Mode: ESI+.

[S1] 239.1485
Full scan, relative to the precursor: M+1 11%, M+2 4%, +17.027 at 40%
89.0600 (1.00) "C4H9O2+"
88.6325 (0.41)
97.7357 (0.39)
Result: Likely formula C10H22O6 ([M+H]+, ion C10H23O6+). This scan alone may not settle the call. It comes off at 15.0 min. CE 50.
Possible structures for C10H22O6 [M+H]+ (probability): pentaethylene glycol, OCCOCCOCCOCCOCCO, p=41% | none of these, p=59%

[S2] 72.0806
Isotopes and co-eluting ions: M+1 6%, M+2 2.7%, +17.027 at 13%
72.0808 (1.00) "C4H10N+ (precursor)"
55.0541 (0.27) "C4H7+"
52.4614 (0.09)
56.3583 (0.08)
Result: Composition C4H10N+; not identified further. This scan alone may not settle the call. It comes off at 15.0 min. CE 50.

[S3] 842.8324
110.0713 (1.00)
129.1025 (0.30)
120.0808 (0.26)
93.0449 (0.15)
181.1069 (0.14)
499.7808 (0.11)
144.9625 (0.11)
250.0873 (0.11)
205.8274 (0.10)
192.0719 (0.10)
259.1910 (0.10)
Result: No confident formula. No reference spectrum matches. The spectrum may be mixed. It comes off at 15.0 min. CE 50.

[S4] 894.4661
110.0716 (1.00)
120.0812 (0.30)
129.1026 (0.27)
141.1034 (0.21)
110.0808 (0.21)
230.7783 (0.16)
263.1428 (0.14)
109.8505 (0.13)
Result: No confident formula. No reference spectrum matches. The spectrum may be mixed. It comes off at 15.0 min. CE 50.

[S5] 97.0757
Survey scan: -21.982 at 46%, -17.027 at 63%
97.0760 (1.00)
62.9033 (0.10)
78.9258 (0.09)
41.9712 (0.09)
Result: Composition C5H9N2+; not identified further. This scan alone may not settle the call. It comes off at 15.0 min. CE 50.

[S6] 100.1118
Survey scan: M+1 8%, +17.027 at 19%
100.1120 (1.00) "C6H14N+ (precursor)"
55.0543 (0.24) "C4H7+"
49.7368 (0.07)
53.0942 (0.06)
47.4278 (0.05)
Result: Composition C6H14N+; not identified further. This scan alone may not settle the call. It comes off at 15.0 min. CE 50.

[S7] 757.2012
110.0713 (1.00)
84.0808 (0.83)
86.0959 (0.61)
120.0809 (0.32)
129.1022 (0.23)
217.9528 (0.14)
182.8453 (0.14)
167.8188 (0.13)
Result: No confident formula. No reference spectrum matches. The spectrum may be mixed. It comes off at 15.0 min. CE 50.

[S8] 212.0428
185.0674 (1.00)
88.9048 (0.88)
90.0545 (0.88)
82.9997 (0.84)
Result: Composition C4H11N3O5P+; not identified further. This scan alone may not settle the call. It comes off at 15.0 min. CE 50.

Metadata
Species: Homo sapiens (uninfected)
Instrument: Thermo Orbitrap Exploris 240
Sample: time: 12 h; treatment: vehicle (DMSO); material: red blood cells; health: uninfected; chromatography: HILIC; Atlantis Premier BEH Z-HILIC (100 x 2.1mm, 1.7um)
Data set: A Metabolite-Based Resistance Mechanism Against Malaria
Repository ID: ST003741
